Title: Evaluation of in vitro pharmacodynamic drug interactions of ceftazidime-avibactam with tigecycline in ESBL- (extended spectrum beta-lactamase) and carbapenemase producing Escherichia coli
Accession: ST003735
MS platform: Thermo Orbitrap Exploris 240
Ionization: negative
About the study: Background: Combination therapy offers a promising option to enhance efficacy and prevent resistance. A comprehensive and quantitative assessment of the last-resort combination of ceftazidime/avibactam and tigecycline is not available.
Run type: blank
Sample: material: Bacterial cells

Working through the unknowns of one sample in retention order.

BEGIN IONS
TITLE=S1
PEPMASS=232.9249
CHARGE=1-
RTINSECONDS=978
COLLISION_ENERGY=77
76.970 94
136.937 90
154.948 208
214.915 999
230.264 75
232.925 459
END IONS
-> Reads as inorganic or metal-containing ion. Estimated probability 0.80.

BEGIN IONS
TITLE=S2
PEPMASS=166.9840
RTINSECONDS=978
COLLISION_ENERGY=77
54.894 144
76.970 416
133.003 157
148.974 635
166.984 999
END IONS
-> Best ion formula, uncertain: C4H7O3S2-. Estimated probability 0.89.
Annotated peaks: 76.970 CHO2S- (C3H6OS lost) | 148.974 C4H5O2S2- (H2O lost) | 166.984 precursor
Possible structures for C4H8O3S2 [M-H]- (probability): 2,3-bis(sulfanyl)oxolane-2,4-diol, OC1COC(O)(S)C1S 7% | CSS(=O)(=O)C=CCO (in silico) 5% | not listed 88%

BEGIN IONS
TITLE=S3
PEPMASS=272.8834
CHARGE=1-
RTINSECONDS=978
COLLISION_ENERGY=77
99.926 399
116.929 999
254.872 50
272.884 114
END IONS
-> Reads as inorganic or metal-containing ion. This scan alone may not settle the call. Estimated probability 0.78.

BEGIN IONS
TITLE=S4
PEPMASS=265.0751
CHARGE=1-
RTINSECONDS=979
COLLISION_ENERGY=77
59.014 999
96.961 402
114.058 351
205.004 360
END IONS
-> Best ion formula, uncertain: C10H17O6S-. Estimated probability 0.67.
Annotated peaks: 59.014 C2H3O2- | 96.961 HO4S- (C10H16O2 lost)

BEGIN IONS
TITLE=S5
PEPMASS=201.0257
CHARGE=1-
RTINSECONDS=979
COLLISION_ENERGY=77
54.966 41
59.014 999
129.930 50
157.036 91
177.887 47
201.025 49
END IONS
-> Tentative formulas, best first: C5H13O4S2- 0.16.

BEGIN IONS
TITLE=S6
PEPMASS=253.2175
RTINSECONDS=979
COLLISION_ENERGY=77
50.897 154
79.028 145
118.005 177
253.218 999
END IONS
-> The ion is C16H29O2-. This scan alone may not settle the call.

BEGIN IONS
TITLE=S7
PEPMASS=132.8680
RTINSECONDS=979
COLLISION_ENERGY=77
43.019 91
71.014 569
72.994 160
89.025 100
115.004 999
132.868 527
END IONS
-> No confident match or formula. The spectrum may be mixed.

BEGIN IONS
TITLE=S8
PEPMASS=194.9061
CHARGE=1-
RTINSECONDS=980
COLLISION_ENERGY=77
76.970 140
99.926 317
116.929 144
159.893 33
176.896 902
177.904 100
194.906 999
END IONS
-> Reads as inorganic or metal-containing ion. Estimated probability 0.80.

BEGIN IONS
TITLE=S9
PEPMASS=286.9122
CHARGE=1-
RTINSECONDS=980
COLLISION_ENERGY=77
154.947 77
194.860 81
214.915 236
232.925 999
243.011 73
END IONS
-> Reads as inorganic or metal-containing ion. This scan alone may not settle the call. Estimated probability 0.78.

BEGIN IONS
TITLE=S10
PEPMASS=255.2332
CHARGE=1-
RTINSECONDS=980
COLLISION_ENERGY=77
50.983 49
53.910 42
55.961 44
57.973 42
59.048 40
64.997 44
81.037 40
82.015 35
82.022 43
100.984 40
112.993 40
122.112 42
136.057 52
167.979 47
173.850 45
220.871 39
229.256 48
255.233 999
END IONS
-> The ion is C16H31O2-. This scan alone may not settle the call.

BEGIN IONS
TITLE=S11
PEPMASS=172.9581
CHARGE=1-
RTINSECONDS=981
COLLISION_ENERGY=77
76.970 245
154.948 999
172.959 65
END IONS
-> Reads as inorganic or metal-containing ion. Estimated probability 0.80.

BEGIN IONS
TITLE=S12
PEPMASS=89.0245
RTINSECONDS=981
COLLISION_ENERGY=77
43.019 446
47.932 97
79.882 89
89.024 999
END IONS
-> Best ion formula, uncertain: C3H5O3-. Estimated probability 0.64.
Annotated peaks: 43.019 C2H3O- (CH2O2 lost) | 89.024 precursor

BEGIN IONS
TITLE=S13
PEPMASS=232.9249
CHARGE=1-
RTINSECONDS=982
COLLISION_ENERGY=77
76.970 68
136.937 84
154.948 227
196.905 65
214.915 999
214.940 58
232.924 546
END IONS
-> Reads as inorganic or metal-containing ion. Estimated probability 0.80.

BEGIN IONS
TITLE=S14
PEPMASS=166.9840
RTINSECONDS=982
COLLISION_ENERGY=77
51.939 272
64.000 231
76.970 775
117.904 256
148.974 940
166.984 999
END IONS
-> Best ion formula, uncertain: C4H7O3S2-. Estimated probability 0.80.
Annotated peaks: 76.970 CHO2S- (C3H6OS lost) | 148.974 C4H5O2S2- (H2O lost) | 166.984 precursor

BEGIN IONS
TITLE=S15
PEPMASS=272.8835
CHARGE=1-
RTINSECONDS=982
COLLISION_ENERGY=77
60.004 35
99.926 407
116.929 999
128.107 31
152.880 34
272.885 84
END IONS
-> Reads as inorganic or metal-containing ion. This scan alone may not settle the call. Estimated probability 0.78.

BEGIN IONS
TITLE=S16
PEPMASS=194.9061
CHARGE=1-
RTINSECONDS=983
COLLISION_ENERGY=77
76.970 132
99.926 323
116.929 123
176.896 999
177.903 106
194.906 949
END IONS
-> Reads as inorganic or metal-containing ion. Estimated probability 0.80.

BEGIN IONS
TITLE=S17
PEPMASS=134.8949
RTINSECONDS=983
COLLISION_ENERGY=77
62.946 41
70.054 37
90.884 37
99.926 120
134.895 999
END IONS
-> Reads as inorganic or metal-containing ion. Estimated probability 0.65.

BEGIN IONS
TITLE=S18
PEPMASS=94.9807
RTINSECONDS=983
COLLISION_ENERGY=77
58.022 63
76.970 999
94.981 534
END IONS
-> The ion is CH3O3S-. This scan alone may not settle the call. Estimated probability 0.98.
Annotated peaks: 76.970 CHO2S- (H2O lost) | 94.981 precursor
Possible structures for CH4O3S [M-H]- (probability): Methanesulfonic acid, CS(=O)(=O)O 26% | C=S(=O)(O)O 4% | not listed 70%

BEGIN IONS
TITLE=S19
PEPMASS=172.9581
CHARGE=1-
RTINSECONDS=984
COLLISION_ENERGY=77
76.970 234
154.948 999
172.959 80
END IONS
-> Best ion formula, uncertain: C2H5O5S2-. This ion alone may not settle the call. Estimated probability 0.85.
Annotated peaks: 76.970 CHO2S- (CH4O3S lost) | 154.948 C2H3O4S2- (H2O lost) | 172.959 precursor
